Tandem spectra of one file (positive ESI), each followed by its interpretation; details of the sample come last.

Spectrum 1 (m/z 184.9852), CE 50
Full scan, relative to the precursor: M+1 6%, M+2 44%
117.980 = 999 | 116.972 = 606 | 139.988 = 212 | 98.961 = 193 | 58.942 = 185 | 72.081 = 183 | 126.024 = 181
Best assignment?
Reads as inorganic or metal-containing ion. (p = 0.80). RT = 12.7 min

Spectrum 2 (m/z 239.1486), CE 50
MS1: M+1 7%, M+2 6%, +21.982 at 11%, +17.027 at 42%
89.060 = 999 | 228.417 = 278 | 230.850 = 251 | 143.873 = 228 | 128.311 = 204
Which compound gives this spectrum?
[M+H]+ of C10H22O6; best candidate, uncertain: pentaethylene glycol, OCCOCCOCCOCCOCCO. (p = 0.52). RT = 12.7 min.
Candidates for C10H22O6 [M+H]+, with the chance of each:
- pentaethylene glycol, OCCOCCOCCOCCOCCO: 52%
- none of these: 48%
Annotated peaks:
- 89.060 C4H9O2+

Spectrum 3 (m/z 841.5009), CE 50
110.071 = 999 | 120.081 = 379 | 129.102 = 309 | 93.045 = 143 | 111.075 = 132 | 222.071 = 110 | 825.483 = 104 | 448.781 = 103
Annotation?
Small ions: 129.102 C6H13N2O+, 120.081 C8H10N+, 110.071 C5H8N3+, 93.045 C5H5N2+. Commonly read as 120.081 (phenylalanine immonium), 110.071 (histidine immonium), though other structures fit. Formula: undetermined. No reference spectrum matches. The spectrum may be mixed. RT = 12.7 min

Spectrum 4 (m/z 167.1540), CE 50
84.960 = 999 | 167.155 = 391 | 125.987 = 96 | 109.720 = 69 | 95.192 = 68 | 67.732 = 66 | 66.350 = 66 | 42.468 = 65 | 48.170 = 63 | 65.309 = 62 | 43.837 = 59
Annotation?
Reads as inorganic or metal-containing ion. This scan alone may not settle the call. (p = 0.78) The spectrum may be mixed. RT = 12.7 min

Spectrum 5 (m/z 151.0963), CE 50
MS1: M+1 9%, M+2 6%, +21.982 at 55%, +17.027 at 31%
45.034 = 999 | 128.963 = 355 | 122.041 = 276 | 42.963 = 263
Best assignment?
Ion C6H15O4+, likely [M+H]+ of C6H14O4; structure open. (p = 0.76). RT = 12.7 min.
Candidates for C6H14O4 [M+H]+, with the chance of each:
- Triethylene glycol, OCCOCCOCCO: 35%
- 2,4-dimethoxybutane-1,3-diol, COCC(O)C(CO)OC: 3%
- none of these: 62%
Annotated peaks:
- 45.034 C2H5O+

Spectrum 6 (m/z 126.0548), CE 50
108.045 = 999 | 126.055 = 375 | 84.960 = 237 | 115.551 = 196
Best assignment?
Ion C6H8NO2+, likely [M+H]+ of C6H7NO2; structure open. This scan alone may not settle the call. (p = 0.88) The spectrum may be mixed. RT = 12.7 min.
Candidates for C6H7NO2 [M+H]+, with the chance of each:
- 4-Aminocatechol, Nc1ccc(O)c(O)c1: 7%
- 6-(hydroxymethyl)pyridin-3-ol, OCc1ccc(O)cn1: 4%
- none of these: 89%
Annotated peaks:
- 108.045 C6H6NO+ loss of H2O
- 126.055 C6H8NO2+ precursor

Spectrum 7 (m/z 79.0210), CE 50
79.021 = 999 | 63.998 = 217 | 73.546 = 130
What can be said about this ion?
[M+H]+ of C2H6OS, probably Dimethyl sulfoxide, C[S+](C)[O-]. This scan alone may not settle the call. (p = 0.84). RT = 12.7 min.
Candidates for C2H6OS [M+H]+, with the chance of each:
- Dimethyl sulfoxide, C[S+](C)[O-]: 84%
- none of these: 16%

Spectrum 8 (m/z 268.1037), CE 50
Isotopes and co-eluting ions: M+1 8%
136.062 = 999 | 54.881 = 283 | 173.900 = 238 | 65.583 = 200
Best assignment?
Composition C10H14N5O4+; not identified further. This scan alone may not settle the call. (p = 0.97). RT = 12.7 min.
Candidates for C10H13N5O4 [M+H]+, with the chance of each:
- 2-(hydroxymethyl)-5-(2-imino-1H-purin-9-yl)oxolane-3,4-diol, N=c1nc2c(c[nH]1)ncn2C1OC(CO)C(O)C1O: 14%
- 2-(6-aminopurin-9-yl)oxane-3,4,5-triol, Nc1ncnc2c1ncn2C1OCC(O)C(O)C1O: 4%
- Adenosine, Nc1ncnc2c1ncn2C1OC(CO)C(O)C1O: 4%
- none of these: 78%
Annotated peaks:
- 136.062 C5H6N5+

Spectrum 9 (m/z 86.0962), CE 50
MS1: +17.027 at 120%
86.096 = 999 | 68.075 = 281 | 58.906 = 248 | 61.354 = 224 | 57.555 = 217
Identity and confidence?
Composition C5H12N+; not identified further. This scan alone may not settle the call. RT = 12.7 min

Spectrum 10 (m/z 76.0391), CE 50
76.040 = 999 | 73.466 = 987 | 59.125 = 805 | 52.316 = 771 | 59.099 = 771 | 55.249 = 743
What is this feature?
Best ion formula, uncertain: C2H6NO2+. May be an in-source fragment. Much of the strong signal is not assigned to this ion. RT = 12.7 min

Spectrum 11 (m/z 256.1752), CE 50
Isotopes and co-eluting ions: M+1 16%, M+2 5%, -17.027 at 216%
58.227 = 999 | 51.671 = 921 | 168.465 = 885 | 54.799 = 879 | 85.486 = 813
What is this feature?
Composition C10H26NO6+; not identified further. This ion alone may not settle the call. Much of the strong signal is not assigned to this ion. RT = 12.7 min

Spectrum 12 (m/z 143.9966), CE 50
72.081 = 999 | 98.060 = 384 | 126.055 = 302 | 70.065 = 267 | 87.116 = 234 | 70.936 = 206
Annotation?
Formula: undetermined. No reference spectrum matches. The spectrum may be mixed. RT = 12.7 min

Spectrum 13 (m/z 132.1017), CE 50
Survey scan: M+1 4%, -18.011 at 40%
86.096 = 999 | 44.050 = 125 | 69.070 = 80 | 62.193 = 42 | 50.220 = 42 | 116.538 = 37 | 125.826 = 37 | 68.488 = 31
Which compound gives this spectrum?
[M+H]+ of C6H13NO2; probably Leucine, CC(C)CC(N)C(=O)O or a near isomer. (p = 0.82). RT = 12.7 min.
Candidates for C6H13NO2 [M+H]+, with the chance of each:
- Leucine, CC(C)CC(N)C(=O)O: 82%
- none of these: 18%
Annotated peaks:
- 44.050 C2H6N+ loss of C4H8O2
- 69.070 C5H9+ loss of CH5NO2
- 86.096 C5H12N+ loss of CH2O2

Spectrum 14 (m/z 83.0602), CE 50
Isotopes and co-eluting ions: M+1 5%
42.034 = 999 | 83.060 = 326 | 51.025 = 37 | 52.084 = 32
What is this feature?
Composition C4H7N2+; not identified further. This scan alone may not settle the call. (p = 0.98). RT = 12.7 min.
Annotated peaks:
- 42.034 C2H4N+ loss of C2H3N
- 83.060 C4H7N2+ precursor

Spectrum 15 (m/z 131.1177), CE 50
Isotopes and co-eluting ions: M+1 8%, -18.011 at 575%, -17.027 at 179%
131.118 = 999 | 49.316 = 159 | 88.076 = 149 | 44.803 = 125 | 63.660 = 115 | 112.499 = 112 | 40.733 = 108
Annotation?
Composition C6H15N2O+; not identified further. This scan alone may not settle the call. RT = 12.7 min

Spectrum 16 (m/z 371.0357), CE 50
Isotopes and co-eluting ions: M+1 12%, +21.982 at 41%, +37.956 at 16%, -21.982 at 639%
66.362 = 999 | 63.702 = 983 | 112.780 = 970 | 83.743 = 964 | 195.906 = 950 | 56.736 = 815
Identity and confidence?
Composition C10H13N4NaO8P+; not identified further. This ion alone may not settle the call. Much of the strong signal is not assigned to this ion. RT = 12.7 min

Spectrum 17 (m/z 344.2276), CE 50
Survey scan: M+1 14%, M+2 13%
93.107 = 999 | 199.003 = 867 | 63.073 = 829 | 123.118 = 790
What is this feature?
Best ion formula, uncertain: C14H34NO8+. This scan alone may not settle the call. Much of the strong signal is not assigned to this ion. RT = 12.7 min

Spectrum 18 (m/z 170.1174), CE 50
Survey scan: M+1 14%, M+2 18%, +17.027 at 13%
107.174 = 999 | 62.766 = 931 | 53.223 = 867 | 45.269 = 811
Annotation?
Best ion formula, uncertain: C9H16NO2+. This scan alone may not settle the call. Much of the strong signal is not assigned to this ion. RT = 12.7 min

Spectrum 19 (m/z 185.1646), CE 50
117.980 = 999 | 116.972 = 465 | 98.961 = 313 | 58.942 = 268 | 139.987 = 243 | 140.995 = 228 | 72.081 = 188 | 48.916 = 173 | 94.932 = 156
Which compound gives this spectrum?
Composition C10H21N2O+; not identified further. This ion alone may not settle the call. Much of the strong signal is not assigned to this ion. The spectrum may be mixed. RT = 12.7 min

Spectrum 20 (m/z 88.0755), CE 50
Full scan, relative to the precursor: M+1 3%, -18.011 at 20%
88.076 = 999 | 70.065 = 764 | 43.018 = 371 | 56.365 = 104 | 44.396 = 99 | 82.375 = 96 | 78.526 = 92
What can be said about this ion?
Ion C4H10NO+, likely [M+H]+ of C4H9NO; structure open. (p = 0.88). RT = 12.7 min.
Candidates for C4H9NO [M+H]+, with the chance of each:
- Dimethylacetamide, CC(=O)N(C)C: 24%
- 3-aminobutan-2-one, CC(=O)C(C)N: 7%
- pyrrolidin-3-ol, OC1CCNC1: 4%
- 2-(1-Aziridinyl)ethanol, OCCN1CC1: 3%
- none of these: 62%
Annotated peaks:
- 43.018 C2H3O+ loss of C2H7N
- 70.065 C4H8N+ loss of H2O
- 88.076 C4H10NO+ precursor

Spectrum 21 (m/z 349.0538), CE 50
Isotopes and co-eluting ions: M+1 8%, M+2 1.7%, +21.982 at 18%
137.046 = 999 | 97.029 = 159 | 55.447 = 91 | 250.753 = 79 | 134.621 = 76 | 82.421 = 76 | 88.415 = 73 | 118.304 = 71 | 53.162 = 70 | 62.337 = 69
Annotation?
[M+H]+ of C10H13N4O8P; best candidate, uncertain: Inosine-5'-monophosphate, O=c1nc[nH]c2c1ncn2C1OC(COP(=O)(O)O)C(O)C1O. (p = 0.60). RT = 12.7 min.
Candidates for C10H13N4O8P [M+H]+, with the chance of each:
- Inosine-5'-monophosphate, O=c1nc[nH]c2c1ncn2C1OC(COP(=O)(O)O)C(O)C1O: 60%
- Inosine 2'-phosphate, O=c1nc[nH]c2c1ncn2C1OC(CO)C(O)C1OP(=O)(O)O: 5%
- inosine 3'-monophosphate, O=P(O)(O)OC1C(CO)OC(n2cnc3c(O)ncnc32)C1O: 5%
- none of these: 30%
Annotated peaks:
- 97.029 C5H5O2+
- 137.046 C5H5N4O+

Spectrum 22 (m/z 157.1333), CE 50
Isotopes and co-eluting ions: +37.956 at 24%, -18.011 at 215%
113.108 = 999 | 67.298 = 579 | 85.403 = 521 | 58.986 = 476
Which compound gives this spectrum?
Best ion formula, uncertain: C8H17N2O+. Much of the strong signal is not assigned to this ion. RT = 12.7 min

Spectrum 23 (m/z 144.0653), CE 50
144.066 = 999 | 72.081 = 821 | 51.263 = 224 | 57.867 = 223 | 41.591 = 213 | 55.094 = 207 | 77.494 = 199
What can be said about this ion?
Composition C6H10NO3+; not identified further. This scan alone may not settle the call. The spectrum may be mixed. RT = 12.7 min

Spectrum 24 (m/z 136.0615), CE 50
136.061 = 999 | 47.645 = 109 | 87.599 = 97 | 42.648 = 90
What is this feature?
Composition C5H6N5+; not identified further. This scan alone may not settle the call. RT = 12.7 min

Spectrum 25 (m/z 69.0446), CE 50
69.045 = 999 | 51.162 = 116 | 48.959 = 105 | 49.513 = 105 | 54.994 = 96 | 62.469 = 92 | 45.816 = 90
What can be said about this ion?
Composition C3H5N2+; not identified further. May be an in-source fragment. RT = 12.7 min

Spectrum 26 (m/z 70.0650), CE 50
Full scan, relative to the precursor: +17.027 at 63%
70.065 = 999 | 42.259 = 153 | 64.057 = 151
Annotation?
Composition C4H8N+; not identified further. May be an in-source fragment. RT = 12.7 min

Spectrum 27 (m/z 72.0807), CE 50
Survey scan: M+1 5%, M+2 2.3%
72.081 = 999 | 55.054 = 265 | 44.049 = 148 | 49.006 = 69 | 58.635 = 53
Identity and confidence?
Ion C4H10N+, likely [M+H]+ of C4H9N; structure open. (p = 0.83). RT = 12.7 min.
Candidates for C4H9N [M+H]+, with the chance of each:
- Pyrrolidine, C1CCNC1: 18%
- none of these: 82%
Annotated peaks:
- 44.049 C2H6N+ loss of C2H4
- 55.054 C4H7+ loss of NH3
- 72.081 C4H10N+ precursor

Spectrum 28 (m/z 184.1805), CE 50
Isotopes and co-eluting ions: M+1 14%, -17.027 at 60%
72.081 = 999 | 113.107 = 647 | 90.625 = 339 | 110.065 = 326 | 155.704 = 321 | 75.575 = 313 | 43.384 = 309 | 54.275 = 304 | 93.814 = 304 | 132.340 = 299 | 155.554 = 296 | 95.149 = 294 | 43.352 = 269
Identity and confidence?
Ion C10H22N3+, likely [M+H]+ of C10H21N3; structure open. Much of the strong signal is not assigned to this ion. RT = 12.7 min

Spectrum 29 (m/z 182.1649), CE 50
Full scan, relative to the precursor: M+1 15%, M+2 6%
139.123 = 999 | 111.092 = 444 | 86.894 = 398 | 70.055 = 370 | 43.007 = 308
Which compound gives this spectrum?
Ion C10H20N3+, likely [M+H]+ of C10H19N3; structure open. (p = 0.72). RT = 12.7 min.
Annotated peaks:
- 111.092 C6H11N2+ loss of C4H9N
- 139.123 C8H15N2+ loss of C2H5N

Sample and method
Organism: Homo sapiens (uninfected)
Acquired on: Thermo Orbitrap Exploris 240
Sample: health: uninfected; material: red blood cells; treatment: vehicle (DMSO); time: 8 h; chromatography: HILIC; Atlantis Premier BEH Z-HILIC (100 x 2.1mm, 1.7um)
Study: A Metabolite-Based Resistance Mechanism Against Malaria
